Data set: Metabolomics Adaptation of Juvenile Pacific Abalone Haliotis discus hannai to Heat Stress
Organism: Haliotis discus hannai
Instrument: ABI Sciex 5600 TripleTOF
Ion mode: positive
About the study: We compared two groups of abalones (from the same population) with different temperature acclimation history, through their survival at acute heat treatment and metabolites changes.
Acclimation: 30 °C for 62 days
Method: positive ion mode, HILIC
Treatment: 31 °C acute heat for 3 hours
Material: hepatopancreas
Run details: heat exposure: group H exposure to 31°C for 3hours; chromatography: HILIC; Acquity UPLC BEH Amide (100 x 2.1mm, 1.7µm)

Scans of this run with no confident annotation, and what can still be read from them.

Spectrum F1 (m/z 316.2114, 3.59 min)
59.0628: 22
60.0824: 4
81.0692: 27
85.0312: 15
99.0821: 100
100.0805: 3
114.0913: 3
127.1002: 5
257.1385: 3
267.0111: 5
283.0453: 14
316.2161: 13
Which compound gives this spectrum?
Tentative formulas, best first: C16H30NO5+ (55% of fragment height). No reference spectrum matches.

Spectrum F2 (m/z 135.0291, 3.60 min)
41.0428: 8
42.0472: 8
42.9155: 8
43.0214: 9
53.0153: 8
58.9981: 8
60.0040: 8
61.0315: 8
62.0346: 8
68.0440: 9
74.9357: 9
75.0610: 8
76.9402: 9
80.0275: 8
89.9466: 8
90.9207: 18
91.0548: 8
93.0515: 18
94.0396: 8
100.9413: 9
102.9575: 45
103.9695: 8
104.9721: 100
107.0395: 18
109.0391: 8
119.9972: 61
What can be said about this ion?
Reads as inorganic or metal-containing ion. (p = 0.80)

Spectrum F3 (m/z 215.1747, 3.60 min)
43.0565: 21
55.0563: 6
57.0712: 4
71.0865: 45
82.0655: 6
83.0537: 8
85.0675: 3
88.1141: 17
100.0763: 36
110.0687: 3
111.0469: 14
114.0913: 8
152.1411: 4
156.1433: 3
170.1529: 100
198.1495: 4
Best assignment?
Ion formula probably C11H23N2O2+. This ion alone may not settle the call.

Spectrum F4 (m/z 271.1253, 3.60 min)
56.9693: 4
68.0509: 4
85.0765: 30 = C4H9N2+
100.9922: 6
110.0717: 11
127.1002: 100
128.9893: 5
137.0449: 11 = C4H9O5+
138.0519: 6
139.0526: 6
170.1548: 19
253.1185: 4
271.1280: 8 = precursor
What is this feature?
C10H20N2NaO5+; most likely C10H20N2O5 as [M+Na]+. No structure assigned. This ion alone may not settle the call. (p = 0.87)

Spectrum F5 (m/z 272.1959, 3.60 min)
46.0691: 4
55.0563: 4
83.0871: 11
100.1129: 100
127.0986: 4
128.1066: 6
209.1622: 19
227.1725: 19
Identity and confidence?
Fragments with one fitting formula: 100.1129 C6H14N+, 83.0871 C6H11+. Tentative formulas, best first: C13H26N3O3+ (61% of fragment height). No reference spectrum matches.

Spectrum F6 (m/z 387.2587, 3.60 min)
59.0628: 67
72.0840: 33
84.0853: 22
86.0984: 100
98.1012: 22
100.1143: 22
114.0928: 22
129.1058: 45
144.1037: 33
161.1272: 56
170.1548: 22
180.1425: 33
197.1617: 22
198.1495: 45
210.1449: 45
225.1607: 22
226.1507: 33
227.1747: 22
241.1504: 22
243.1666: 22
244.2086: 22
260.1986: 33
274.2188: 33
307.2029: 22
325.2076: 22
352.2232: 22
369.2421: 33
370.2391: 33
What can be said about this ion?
Ion formula probably C18H35N4O5+. This spectrum alone may not be enough to confirm it.

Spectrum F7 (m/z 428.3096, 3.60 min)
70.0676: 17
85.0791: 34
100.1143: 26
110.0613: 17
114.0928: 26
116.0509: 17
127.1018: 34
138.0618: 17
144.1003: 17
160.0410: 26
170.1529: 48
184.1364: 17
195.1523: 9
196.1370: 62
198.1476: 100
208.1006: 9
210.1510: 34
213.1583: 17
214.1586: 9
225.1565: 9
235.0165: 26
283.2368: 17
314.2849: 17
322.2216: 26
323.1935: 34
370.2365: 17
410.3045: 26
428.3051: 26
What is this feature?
Precursor loses H2O to 410.3045. Fragments with one fitting formula: 116.0509 C8H6N+, 100.1143 C6H14N+. Formula: undetermined. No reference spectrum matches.

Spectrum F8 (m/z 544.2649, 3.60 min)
79.0562: 3
81.0705: 3
88.0403: 3
91.0548: 3
93.0705: 6 = C7H9+
105.0700: 3
109.1008: 3
119.0876: 3
121.1019: 5 = C9H13+
129.0579: 4
131.0853: 6 = C10H11+
135.1188: 3
145.1023: 4
159.1143: 3
201.1637: 7 = C15H21+
267.2110: 4
359.2601: 100 = C23H35O3+
372.2482: 4
What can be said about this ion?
The ion is C26H43NO9P+. Class: Glycerophospholipids. This scan alone may not settle the call. (p = 0.98)

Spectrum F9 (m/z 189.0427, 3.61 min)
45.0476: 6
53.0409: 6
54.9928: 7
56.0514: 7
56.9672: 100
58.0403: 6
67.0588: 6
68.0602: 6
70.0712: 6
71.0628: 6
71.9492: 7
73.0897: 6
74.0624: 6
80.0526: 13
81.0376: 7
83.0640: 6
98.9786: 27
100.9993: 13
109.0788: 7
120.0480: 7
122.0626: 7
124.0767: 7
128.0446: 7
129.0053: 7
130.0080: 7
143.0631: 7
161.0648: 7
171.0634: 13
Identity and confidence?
Fragments with one fitting formula: 56.0514 C3H6N+. Formula: undetermined. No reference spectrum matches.

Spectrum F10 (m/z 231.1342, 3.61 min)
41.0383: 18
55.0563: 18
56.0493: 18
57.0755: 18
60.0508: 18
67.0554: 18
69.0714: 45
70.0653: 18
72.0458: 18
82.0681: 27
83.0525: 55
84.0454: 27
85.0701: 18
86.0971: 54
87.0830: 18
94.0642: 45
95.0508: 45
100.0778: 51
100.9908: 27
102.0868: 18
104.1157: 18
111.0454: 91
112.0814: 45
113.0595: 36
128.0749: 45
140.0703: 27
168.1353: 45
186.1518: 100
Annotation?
Ion formula probably C10H19N2O4+. This ion alone may not settle the call. Much of the strong signal is not assigned to this ion.

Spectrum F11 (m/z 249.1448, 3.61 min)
43.0215: 7
56.0524: 7
56.9672: 7
60.0464: 31 = C2H6NO+
67.0565: 9
68.0510: 12 = C4H6N+
69.0340: 9 = C4H5O+
70.0688: 30
74.0612: 9 = C3H8NO+
82.0655: 19 = C5H8N+
83.0487: 42 = C5H7O+
84.0815: 9 = C5H10N+
94.0669: 100 = C6H8N+
95.0508: 59 = C6H7O+
98.9745: 15
100.0763: 9 = C5H10NO+
100.9936: 11
111.0928: 30 = C6H11N2+
112.0770: 93 = C6H10NO+
113.0610: 38 = C6H9O2+
114.0583: 9
130.0897: 16
138.0552: 11 = C7H8NO2+
153.1012: 16
171.1167: 19
178.0757: 11
189.1239: 18 = C8H17N2O3+ loss of C2H4O2
213.1255: 25 = C10H17N2O3+ loss of 2 H2O
What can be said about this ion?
C10H21N2O5+; most likely C10H20N2O5 as [M+H]+. No structure assigned. Class: Carboxylic acids and derivatives. (p = 0.90)

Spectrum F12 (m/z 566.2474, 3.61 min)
81.0743: 3
88.0430: 3
95.0850: 5
107.0890: 3
117.0705: 9 = C9H9+
119.0846: 3
123.1190: 3
129.0564: 5 = C6H9O3+
131.0918: 3
143.0849: 3
147.1135: 3
171.1241: 5
173.0264: 3
175.1438: 3
184.0774: 3
187.1117: 5
197.1184: 3
201.1797: 3
207.9993: 40 = C3H8NNaO6P+
285.2246: 3
359.2575: 100
380.1469: 3
381.2327: 5
415.1578: 3
461.2099: 5
479.2118: 7
549.0340: 3
566.2393: 9
Best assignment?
A weak lead: LPS 20:5, C26H42NO9P, [M+Na]+. This ion alone may not settle the call. (p = 0.64)

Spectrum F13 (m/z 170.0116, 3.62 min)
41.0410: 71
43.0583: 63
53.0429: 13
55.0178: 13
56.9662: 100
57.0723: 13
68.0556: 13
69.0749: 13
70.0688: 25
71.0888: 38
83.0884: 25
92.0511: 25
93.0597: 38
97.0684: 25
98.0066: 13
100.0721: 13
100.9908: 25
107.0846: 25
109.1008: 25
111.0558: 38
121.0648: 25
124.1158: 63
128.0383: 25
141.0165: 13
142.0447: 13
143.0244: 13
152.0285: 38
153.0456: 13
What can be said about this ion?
Fragments with one fitting formula: 55.0178 C3H3O+. Formula: undetermined. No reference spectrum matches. The spectrum may be mixed.

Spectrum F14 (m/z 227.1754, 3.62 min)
55.0563: 20
83.0884: 9
100.1143: 100 = C6H14N+
Annotation?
C12H23N2O2+; most likely C12H22N2O2 as [M+H]+. No structure assigned. (p = 0.81)

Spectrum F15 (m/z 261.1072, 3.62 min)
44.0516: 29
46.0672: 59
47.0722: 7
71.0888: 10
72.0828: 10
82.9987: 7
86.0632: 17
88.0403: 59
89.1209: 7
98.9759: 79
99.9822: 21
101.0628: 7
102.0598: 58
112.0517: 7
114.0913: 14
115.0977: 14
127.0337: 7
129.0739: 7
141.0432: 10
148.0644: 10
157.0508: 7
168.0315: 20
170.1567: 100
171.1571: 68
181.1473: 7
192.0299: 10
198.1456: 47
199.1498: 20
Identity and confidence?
Fragments with one fitting formula: 88.0403 C3H6NO2+, 72.0828 C4H10N+. Formula: undetermined. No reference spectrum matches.

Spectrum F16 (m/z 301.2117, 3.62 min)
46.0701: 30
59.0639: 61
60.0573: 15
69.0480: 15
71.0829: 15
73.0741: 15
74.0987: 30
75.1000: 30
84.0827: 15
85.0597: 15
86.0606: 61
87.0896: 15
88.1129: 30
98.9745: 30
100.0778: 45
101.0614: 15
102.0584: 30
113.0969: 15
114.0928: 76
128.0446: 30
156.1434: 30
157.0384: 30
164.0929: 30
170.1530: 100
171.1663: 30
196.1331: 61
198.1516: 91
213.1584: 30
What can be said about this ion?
Fragments with one fitting formula: 100.0778 C5H10NO+, 88.1129 C5H14N+, 86.0606 C4H8NO+, 84.0827 C5H10N+. Often a marker: 84.0827 (lysine or pipecolate immonium); isomers are possible. Formula: undetermined. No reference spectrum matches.

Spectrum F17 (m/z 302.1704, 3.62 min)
44.0525: 13
46.0711: 9
59.0650: 13
60.0650: 4
70.0700: 21
72.0828: 13 = C4H10N+
73.0813: 4
74.0999: 9
85.0364: 4
86.0984: 100 = C5H12N+
100.0778: 9 = C5H10NO+
112.0919: 9
113.0580: 9
114.0598: 33
115.0992: 9
122.9818: 4
127.0401: 4 = C6H7O3+
128.0764: 9
129.0436: 4
132.1009: 88
138.0569: 9 = C7H8NO2+
141.0132: 4
142.1234: 4 = C8H16NO+
143.1202: 65 = C7H15N2O+
156.0591: 13
189.1277: 13
198.1516: 9 = C11H20NO2+
243.1623: 9
Identity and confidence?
Ion formula probably C13H24N3O5+. This spectrum alone may not be enough to confirm it. (p = 0.82).
Candidates for C13H23N3O5 [M+H]+, with the chance of each: Pro-Val-Ser, CC(C)C(NC(=O)C1CCCN1)C(=O)NC(CO)C(=O)O 0.32; other 0.68

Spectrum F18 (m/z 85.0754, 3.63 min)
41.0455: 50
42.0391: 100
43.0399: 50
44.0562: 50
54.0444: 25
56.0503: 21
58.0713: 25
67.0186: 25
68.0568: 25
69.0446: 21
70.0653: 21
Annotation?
Possibly a dimer of the ion at 43.0399. Fragments with one fitting formula: 70.0653 C4H8N+, 69.0446 C3H5N2+, 56.0503 C3H6N+. Often a marker: 70.0653 (proline immonium); isomers are possible. Formula: undetermined. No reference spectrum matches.

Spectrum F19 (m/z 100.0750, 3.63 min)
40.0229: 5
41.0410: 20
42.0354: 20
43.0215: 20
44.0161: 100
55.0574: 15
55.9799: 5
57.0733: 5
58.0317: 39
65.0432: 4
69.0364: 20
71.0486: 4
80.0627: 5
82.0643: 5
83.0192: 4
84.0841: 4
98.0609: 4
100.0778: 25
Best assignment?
Ion formula probably C5H10NO+. This scan alone may not settle the call. Much of the strong signal is not assigned to this ion.
